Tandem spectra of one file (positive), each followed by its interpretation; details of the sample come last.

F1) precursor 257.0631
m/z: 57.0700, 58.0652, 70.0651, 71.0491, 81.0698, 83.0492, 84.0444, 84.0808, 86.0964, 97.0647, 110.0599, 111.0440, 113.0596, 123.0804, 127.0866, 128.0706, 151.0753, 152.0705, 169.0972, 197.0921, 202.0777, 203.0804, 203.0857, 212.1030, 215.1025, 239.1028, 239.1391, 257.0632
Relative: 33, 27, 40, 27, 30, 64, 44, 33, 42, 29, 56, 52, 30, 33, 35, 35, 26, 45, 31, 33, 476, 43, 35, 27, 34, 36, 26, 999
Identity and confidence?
Composition C9H14NaO7+; not identified further. This ion alone may not settle the call. RT = 73 s

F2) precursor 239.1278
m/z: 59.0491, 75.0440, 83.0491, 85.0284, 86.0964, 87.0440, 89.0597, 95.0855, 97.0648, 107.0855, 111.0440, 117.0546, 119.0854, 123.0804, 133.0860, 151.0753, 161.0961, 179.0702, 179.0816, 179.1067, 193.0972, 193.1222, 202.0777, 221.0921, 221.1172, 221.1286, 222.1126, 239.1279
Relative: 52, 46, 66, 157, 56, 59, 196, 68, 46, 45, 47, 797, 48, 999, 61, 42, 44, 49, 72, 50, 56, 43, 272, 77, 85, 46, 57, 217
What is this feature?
Ion C13H19O4+, likely [M+H]+ of C13H18O4; structure open. Confidence 0.82. RT = 106 s.
Peak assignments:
  59.0491: C3H7O+
  75.0440: C3H7O2+
  83.0491: C5H7O+
  85.0284: C4H5O2+
  87.0440: C4H7O2+
  89.0597: C4H9O2+
  95.0855: C7H11+
  97.0648: C6H9O+
  107.0855: C8H11+
  111.0440: C6H7O2+
  117.0546: C5H9O3+
  119.0854: C9H11+
  133.0860: C6H13O3+
  151.0753: C9H11O2+
  161.0961: C11H13O+
  179.0702: C10H11O3+
  179.1067: C11H15O2+
  193.1222: C12H17O2+
  221.1172: C13H17O3+
  239.1279: C13H19O4+ precursor

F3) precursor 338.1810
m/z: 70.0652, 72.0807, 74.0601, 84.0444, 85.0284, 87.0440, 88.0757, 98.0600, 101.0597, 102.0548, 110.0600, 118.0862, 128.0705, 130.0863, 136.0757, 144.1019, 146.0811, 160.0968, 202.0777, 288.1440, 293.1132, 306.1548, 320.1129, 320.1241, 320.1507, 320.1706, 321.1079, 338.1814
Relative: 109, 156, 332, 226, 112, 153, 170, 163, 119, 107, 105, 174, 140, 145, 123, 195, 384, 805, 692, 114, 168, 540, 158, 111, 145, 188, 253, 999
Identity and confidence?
Ion C14H28NO8+, likely [M+H]+ of C14H27NO8; structure open. Confidence 0.74. RT = 106 s.
Peak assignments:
  70.0652: C4H8N+
  72.0807: C4H10N+
  74.0601: C3H8NO+
  84.0444: C4H6NO+
  85.0284: C4H5O2+
  87.0440: C4H7O2+
  88.0757: C4H10NO+
  98.0600: C5H8NO+
  101.0597: C5H9O2+
  102.0548: C4H8NO2+
  110.0600: C6H8NO+
  118.0862: C5H12NO2+
  128.0705: C6H10NO2+
  130.0863: C6H12NO2+
  136.0757: C8H10NO+
  144.1019: C7H14NO2+
  146.0811: C6H12NO3+
  160.0968: C7H14NO3+
  288.1440: C13H22NO6+
  306.1548: C13H24NO7+
  320.1706: C14H26NO7+
  338.1814: C14H28NO8+ precursor

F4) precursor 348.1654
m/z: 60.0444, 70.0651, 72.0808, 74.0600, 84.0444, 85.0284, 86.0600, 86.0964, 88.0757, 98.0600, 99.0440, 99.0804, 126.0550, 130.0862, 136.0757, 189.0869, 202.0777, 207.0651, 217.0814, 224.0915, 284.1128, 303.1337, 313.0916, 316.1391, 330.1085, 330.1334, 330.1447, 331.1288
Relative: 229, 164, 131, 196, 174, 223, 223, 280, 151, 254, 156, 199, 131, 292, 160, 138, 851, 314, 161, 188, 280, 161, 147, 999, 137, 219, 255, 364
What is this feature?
Best ion formula, uncertain: C15H26NO8+. Confidence 0.75. RT = 143 s.
Peak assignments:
  60.0444: C2H6NO+
  70.0651: C4H8N+
  72.0808: C4H10N+
  74.0600: C3H8NO+
  84.0444: C4H6NO+
  85.0284: C4H5O2+
  86.0600: C4H8NO+
  86.0964: C5H12N+
  88.0757: C4H10NO+
  98.0600: C5H8NO+
  99.0440: C5H7O2+
  99.0804: C6H11O+
  126.0550: C6H8NO2+
  130.0862: C6H12NO2+
  136.0757: C8H10NO+
  284.1128: C13H18NO6+
  316.1391: C14H22NO7+

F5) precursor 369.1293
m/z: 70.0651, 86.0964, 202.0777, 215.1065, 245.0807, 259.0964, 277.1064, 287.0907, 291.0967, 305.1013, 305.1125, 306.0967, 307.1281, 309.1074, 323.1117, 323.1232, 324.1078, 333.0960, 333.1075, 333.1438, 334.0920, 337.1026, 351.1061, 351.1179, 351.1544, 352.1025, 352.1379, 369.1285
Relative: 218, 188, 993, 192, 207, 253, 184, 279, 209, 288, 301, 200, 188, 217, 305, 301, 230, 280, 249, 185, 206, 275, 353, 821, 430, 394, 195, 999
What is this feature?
Best ion formula, uncertain: C16H21N2O8+. Confidence 0.78. RT = 149 s.
Peak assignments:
  70.0651: C4H8N+
  86.0964: C5H12N+
  215.1065: C14H15O2+
  245.0807: C14H13O4+
  259.0964: C15H15O4+
  277.1064: C15H17O5+
  291.0967: C14H15N2O5+
  305.1125: C15H17N2O5+
  306.0967: C15H16NO6+
  307.1281: C15H19N2O5+
  309.1074: C14H17N2O6+
  323.1232: C15H19N2O6+
  324.1078: C15H18NO7+
  333.1075: C16H17N2O6+
  334.0920: C16H16NO7+
  337.1026: C15H17N2O7+
  351.1179: C16H19N2O7+
  352.1025: C16H18NO8+
  369.1285: C16H21N2O8+ precursor

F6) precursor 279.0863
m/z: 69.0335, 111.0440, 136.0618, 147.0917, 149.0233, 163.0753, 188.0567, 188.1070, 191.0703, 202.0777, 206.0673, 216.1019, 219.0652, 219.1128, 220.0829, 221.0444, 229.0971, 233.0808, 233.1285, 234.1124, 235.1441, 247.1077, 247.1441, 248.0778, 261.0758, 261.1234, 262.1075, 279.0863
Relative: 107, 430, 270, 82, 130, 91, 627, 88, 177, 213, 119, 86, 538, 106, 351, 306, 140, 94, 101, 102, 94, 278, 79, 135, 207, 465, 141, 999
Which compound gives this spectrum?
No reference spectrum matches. No confident formula. Neutral losses: H2O to 261.0758, CH2O2 to 233.0808, C2H4O2 to 219.0652. By mass alone: 147.0917 C9H11N2+, 136.0618 C5H6N5+, 111.0440 C6H7O2+, 69.0335 C4H5O+. RT = 180 s

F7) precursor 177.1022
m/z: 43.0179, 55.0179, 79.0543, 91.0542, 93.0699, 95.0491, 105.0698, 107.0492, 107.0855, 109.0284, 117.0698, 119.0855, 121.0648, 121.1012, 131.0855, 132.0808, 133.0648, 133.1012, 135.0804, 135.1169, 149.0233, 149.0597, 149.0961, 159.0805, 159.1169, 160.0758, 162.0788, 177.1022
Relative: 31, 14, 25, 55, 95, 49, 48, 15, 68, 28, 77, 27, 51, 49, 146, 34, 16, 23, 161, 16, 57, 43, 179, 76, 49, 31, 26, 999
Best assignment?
Composition C10H13N2O+; not identified further. Confidence 0.99. RT = 216 s.
Peak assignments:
  43.0179: C2H3O+
  55.0179: C3H3O+
  79.0543: C6H7+
  91.0542: C7H7+
  93.0699: C7H9+
  95.0491: C6H7O+
  105.0698: C8H9+
  107.0492: C7H7O+
  107.0855: C8H11+
  117.0698: C9H9+
  119.0855: C9H11+
  121.0648: C8H9O+
  132.0808: C9H10N+
  133.0648: C9H9O+
  135.0804: C9H11O+
  160.0758: C10H10NO+
  162.0788: C9H10N2O+•
  177.1022: C10H13N2O+ precursor

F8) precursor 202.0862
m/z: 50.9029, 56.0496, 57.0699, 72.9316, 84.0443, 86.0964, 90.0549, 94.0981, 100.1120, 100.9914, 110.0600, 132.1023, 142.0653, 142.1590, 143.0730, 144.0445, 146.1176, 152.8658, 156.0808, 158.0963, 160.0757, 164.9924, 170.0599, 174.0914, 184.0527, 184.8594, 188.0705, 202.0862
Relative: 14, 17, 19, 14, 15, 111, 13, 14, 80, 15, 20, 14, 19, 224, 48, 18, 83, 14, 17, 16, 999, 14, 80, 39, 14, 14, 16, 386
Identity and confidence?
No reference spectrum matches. Ranked ion formulas (unconfirmed): C12H12NO2+, score 0.81. Under C12H12NO2+: assigned ions: 170.0599 C11H8NO+, 160.0757 C10H10NO+. Neutral losses: C2H2O to 160.0757. RT = 218 s

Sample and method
Source given for the study: environmental samples
Extract: PPL solid-phase extraction
Material: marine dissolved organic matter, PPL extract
Method: laboratory 19
Title: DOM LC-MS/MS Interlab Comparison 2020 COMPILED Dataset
